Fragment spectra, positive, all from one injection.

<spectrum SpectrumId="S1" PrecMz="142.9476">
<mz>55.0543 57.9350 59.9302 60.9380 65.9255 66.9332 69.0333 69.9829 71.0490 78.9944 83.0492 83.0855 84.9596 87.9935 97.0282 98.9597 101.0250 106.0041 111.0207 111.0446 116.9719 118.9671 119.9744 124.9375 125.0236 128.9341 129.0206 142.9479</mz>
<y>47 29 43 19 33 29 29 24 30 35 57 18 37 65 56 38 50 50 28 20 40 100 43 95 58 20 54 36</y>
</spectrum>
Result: Precursor loses H2O to 124.9375. Formula: undetermined. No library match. RT = 8.9 min Collision energy 60.

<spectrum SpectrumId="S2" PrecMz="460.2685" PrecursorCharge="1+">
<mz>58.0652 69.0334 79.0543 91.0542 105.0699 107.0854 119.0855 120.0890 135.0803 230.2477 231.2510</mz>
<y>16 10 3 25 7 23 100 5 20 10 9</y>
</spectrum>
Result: Candidate ion formulas, none certain: C26H38NO6+ 0.82. If C26H38NO6+: peaks explained: 230.2477 C14H32NO+, 135.0803 C9H11O+, 119.0855 C9H11+, 107.0854 C8H11+, 105.0699 C8H9+, 91.0542 C7H7+, 69.0334 C4H5O+, 58.0652 C3H8N+. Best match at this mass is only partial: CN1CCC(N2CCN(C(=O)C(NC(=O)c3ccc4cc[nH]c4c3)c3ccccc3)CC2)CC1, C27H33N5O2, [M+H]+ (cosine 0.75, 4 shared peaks). RT = 8.8 min Collision energy 60.

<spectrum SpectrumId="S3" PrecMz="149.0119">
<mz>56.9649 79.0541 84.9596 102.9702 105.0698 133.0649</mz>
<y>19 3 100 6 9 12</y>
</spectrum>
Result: Likely calcium adduct ion: CaC3H9O4+. RT = 8.8 min Collision energy 60.

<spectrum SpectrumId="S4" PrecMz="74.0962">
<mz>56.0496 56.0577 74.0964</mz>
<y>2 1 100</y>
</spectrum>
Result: Ion formula C4H12N+; adduct and structure open. This scan alone may not settle the call. RT = 8.8 min Collision energy 60.

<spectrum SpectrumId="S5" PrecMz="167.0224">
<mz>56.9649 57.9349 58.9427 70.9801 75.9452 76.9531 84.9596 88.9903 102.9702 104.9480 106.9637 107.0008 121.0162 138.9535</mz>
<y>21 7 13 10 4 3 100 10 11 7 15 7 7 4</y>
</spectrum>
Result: Likely inorganic or metal-containing ion. The spectrum may be mixed. RT = 9.1 min Collision energy 60.

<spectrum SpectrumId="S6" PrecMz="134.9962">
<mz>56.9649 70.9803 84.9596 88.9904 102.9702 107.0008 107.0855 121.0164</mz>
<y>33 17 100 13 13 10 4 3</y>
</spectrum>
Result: Likely calcium adduct ion: CaC2H7O4+. RT = 8.8 min Collision energy 60.

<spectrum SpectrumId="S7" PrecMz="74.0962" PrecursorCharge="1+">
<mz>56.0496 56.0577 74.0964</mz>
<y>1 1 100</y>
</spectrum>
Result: Ion formula C4H12N+; adduct and structure open. This scan alone may not settle the call. RT = 9.0 min Collision energy 60.

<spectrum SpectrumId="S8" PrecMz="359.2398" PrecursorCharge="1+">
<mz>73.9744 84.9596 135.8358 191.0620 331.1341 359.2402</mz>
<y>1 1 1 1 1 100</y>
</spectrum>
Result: Ion formula C17H36NaO6+; adduct and structure open. This ion alone may not settle the call. RT = 9.0 min Collision energy 60.

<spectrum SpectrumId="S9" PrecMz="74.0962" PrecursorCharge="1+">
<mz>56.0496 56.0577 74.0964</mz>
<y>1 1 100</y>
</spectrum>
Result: Ion formula C4H12N+; adduct and structure open. This scan alone may not settle the call. RT = 9.1 min Collision energy 60.

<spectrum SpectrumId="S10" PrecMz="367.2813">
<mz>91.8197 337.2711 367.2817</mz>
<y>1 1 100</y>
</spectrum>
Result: Ion formula probably C20H40NaO4+. This scan alone may not settle the call. RT = 8.8 min Collision energy 60.

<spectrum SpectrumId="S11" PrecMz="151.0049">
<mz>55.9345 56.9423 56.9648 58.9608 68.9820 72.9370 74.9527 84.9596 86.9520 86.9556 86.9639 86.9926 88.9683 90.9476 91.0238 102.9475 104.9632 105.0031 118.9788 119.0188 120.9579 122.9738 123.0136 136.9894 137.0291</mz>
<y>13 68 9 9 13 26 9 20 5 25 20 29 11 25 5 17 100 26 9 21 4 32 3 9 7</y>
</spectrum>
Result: Likely inorganic or metal-containing ion. RT = 8.8 min Collision energy 60.

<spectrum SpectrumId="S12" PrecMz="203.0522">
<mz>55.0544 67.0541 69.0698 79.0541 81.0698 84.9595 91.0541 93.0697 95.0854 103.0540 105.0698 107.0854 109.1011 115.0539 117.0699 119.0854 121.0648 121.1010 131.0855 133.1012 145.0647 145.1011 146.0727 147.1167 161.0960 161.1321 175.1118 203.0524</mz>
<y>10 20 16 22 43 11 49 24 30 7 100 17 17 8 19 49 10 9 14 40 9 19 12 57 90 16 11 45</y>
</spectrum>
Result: Ion formula probably C6H12NaO6+. This spectrum alone may not be enough to confirm it. Much of the strong signal is not assigned to this ion. The spectrum may be mixed. RT = 9.0 min Collision energy 60.

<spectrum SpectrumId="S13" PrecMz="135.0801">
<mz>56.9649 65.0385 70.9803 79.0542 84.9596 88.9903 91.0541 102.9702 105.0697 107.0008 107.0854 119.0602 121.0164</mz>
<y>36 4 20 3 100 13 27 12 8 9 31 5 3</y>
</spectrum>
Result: Ion formula C9H11O+; adduct and structure open. This scan alone may not settle the call. Much of the strong signal is not assigned to this ion. The spectrum may be mixed. RT = 8.8 min Collision energy 60.

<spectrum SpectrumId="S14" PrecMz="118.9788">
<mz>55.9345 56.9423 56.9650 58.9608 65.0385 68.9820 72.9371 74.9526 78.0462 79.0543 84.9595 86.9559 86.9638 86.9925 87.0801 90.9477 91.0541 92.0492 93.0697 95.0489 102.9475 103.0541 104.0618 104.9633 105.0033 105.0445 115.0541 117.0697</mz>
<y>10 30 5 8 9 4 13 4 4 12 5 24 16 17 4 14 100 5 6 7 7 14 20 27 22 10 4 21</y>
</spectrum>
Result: Likely inorganic or metal-containing ion. The spectrum may be mixed. RT = 8.8 min Collision energy 60.

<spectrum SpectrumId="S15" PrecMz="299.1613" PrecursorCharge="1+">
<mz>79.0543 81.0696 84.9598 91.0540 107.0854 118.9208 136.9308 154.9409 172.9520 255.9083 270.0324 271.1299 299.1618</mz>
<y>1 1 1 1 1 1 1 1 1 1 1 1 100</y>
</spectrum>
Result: Ion formula C17H24NaO3+; adduct and structure open. This ion alone may not settle the call. RT = 8.9 min Collision energy 60.

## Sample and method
Organism: Quercus ilex
Mass spectrometer: Thermo Q Exactive Orbitrap
Study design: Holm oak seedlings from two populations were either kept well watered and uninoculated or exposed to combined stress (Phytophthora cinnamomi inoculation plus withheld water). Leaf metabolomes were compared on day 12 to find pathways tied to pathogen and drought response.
This injection: time: day 12; treatment: combined stress (P. cinnamomi inoculation plus drought); material: leaf; method: positive mode; chromatography: Reversed phase; ACQUITY UPLC BEH C18 (100 x 2.1mm,1.7um)
Study: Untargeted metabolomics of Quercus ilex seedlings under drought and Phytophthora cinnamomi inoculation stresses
